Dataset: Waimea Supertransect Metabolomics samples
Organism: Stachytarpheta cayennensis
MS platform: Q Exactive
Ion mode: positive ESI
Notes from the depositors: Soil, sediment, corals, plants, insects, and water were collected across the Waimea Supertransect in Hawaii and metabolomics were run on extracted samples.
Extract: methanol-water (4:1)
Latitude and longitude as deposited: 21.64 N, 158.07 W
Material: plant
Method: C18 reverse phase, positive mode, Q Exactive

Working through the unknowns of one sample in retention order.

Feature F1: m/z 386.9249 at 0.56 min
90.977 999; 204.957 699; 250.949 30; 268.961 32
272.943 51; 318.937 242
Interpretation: Likely inorganic or metal-containing ion.

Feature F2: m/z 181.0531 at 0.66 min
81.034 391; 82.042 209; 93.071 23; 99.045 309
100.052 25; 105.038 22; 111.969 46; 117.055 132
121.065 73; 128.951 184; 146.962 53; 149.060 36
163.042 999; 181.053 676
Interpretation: Ion formula probably C6H13O4S+. This ion alone may not settle the call.
Peak formulas, by exact mass: 181.053: C6H13O4S+ (precursor); 163.042: C6H11O3S+; 117.055: C5H9O3+; 99.045: C5H7O2+; 81.034: C5H5O+

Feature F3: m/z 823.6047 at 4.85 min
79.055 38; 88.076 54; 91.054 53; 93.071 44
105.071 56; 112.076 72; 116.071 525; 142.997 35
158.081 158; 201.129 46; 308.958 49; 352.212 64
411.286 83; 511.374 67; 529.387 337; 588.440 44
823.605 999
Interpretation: Not annotated.

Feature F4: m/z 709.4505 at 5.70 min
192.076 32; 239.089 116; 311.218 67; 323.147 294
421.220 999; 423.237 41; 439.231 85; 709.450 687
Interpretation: No confident match or formula.

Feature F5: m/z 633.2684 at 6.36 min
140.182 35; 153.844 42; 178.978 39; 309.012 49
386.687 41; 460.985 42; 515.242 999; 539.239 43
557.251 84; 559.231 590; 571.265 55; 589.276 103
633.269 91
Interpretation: Ion formula probably C35H38N4NaO6+.

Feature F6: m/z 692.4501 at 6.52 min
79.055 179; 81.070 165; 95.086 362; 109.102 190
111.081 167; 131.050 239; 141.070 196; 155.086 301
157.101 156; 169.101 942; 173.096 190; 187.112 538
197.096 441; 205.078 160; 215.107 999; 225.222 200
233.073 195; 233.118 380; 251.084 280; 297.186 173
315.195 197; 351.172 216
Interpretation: Ranked ion formulas (unconfirmed): C35H67NO10P+ 0.78. Assuming C35H67NO10P+: fragments: 351.172 C19H28O4P+, 315.195 C20H27O3+, 297.186 C20H25O2+, 251.084 C13H16O3P+, 233.118 C14H17O3+, 225.222 C15H29O+, 215.107 C14H15O2+, 197.096 C14H13O+, 187.112 C13H15O+, 173.096 C12H13O+, 169.101 C13H13+, 157.101 C12H13+, 155.086 C12H11+, 141.070 C11H9+, 131.050 C9H7O+, 111.081 C7H11O+, 109.102 C8H13+, 95.086 C7H11+, 81.070 C6H9+, 79.055 C6H7+.

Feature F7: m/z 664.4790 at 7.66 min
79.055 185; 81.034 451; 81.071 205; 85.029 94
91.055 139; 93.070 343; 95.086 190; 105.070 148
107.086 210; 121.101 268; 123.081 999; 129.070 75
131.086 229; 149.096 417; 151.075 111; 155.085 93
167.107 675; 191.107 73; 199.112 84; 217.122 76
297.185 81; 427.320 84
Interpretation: Ranked ion formulas (unconfirmed): C38H66NO8+ 0.87. If right, neutral C38H65NO8, [M+H]+. Assuming C38H66NO8+: main product ions: 297.185 C20H25O2+, 199.112 C14H15O+, 191.107 C12H15O2+, 167.107 C10H15O2+, 155.085 C12H11+, 151.075 C9H11O2+, 149.096 C10H13O+, 131.086 C10H11+, 129.070 C10H9+, 123.081 C8H11O+, 121.101 C9H13+, 107.086 C8H11+, 105.070 C8H9+, 95.086 C7H11+, 93.070 C7H9+, 91.055 C7H7+, 85.029 C4H5O2+, 81.071 C6H9+, 81.034 C5H5O+, 79.055 C6H7+.

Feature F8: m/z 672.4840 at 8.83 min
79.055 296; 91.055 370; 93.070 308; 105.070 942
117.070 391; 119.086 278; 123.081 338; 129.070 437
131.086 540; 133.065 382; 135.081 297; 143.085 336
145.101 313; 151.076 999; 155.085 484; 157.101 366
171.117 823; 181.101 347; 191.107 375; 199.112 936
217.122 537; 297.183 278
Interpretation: Not annotated.
